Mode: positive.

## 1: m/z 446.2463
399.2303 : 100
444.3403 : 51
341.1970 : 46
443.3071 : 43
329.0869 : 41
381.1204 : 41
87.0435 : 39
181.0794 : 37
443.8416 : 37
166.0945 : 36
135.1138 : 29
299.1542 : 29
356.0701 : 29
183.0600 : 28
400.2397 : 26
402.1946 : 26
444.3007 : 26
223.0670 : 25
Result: Precursor loses CH2O2 to 400.2397. Fragments with one fitting formula: 87.0435 C4H7O2+. No confident formula. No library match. Observed at 10.0 min.

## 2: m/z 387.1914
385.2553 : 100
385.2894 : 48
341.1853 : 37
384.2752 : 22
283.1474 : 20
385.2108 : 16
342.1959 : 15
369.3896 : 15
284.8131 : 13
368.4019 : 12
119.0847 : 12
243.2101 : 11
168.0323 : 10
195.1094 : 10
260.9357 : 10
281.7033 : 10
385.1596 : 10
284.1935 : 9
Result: Precursor loses CH2O2 to 341.1853. Fragments with one fitting formula: 119.0847 C9H11+. No confident formula. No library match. Observed at 10.0 min.

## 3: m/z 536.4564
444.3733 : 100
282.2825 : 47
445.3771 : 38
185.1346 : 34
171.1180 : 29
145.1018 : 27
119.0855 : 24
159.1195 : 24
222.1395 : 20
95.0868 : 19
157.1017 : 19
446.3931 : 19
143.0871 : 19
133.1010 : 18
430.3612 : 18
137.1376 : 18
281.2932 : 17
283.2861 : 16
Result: Fragments with one fitting formula: 157.1017 C12H13+, 145.1018 C11H13+, 133.1010 C10H13+, 119.0855 C9H11+. No confident formula. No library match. Observed at 10.2 min.

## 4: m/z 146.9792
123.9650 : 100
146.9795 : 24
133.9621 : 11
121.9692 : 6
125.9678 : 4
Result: Likely inorganic or metal-containing ion. Observed at 10.4 min.

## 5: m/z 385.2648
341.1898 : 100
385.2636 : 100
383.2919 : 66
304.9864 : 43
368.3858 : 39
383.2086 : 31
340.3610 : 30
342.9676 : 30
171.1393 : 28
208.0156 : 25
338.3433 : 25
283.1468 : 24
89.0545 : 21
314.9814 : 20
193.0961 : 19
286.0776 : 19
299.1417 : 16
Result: Ion formula probably C27H33N2+. A better scan would help confirm this. Some main peaks are unassigned, so the spectrum may be mixed. Observed at 10.4 min.

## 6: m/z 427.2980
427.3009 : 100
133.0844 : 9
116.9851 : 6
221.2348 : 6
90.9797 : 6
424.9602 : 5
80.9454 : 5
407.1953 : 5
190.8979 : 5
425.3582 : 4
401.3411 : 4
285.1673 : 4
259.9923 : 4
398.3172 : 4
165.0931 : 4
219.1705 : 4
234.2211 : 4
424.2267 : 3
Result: Ion formula probably C23H43N2O3S+. A better scan would help confirm this. Observed at 10.4 min.

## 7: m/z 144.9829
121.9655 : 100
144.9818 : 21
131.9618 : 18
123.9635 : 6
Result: Likely inorganic or metal-containing ion. Observed at 10.4 min.

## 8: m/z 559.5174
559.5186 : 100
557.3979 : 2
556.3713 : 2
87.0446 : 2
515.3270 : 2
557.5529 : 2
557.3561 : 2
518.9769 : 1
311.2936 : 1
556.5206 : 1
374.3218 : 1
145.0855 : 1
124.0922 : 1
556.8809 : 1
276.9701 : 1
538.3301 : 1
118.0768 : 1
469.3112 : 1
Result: Ion formula probably C34H68N2NaO2+. This ion alone may not settle the call. Observed at 10.4 min.

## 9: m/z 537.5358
282.2800 : 100 "C18H36NO+"
537.5350 : 53 "precursor"
299.3081 : 25
283.2842 : 21
281.2969 : 17
300.3106 : 6
254.2570 : 4
310.3096 : 3
518.4035 : 3
Result: Ion C34H69N2O2+, likely [M+H]+ of C34H68N2O2; structure open. A better scan would help confirm this. Observed at 10.4 min.
Chance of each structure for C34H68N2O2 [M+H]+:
- N-[2-(hexadecanoylamino)ethyl]hexadecanamide, CCCCCCCCCCCCCCCC(=O)NCCNC(=O)CCCCCCCCCCCCCCC: 0.45
- other: 0.55

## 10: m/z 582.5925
537.5338 : 100 "C34H69N2O2+ (loss of C2H7N)"
282.2779 : 85 "C18H36NO+"
538.5447 : 32
299.3110 : 21
115.0785 : 12
539.5452 : 12
281.2964 : 11
300.3118 : 9
538.2695 : 7
556.8732 : 7
87.0454 : 7
192.9892 : 7
257.1307 : 7
540.8636 : 7
271.2795 : 6
84.0468 : 6
534.1053 : 6
202.1558 : 6 "C9H20N3O2+"
Result: [M+NH4]+ of C36H72N2O2; a weak lead is N-[2-(hexadecanoylamino)ethyl]octadecanamide, CCCCCCCCCCCCCCCCCC(=O)NCCNC(=O)CCCCCCCCCCCCCCC or something close to it. A better scan would help confirm this. Observed at 10.5 min.
Chance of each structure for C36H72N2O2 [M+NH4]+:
- N-[2-(hexadecanoylamino)ethyl]octadecanamide, CCCCCCCCCCCCCCCCCC(=O)NCCNC(=O)CCCCCCCCCCCCCCC: 0.67
- other: 0.33

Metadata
MS platform: maXis
Study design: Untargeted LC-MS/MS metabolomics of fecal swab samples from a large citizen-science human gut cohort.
Run type: blank
Study: AmericanGut3K dataset
Keywords: Fecal
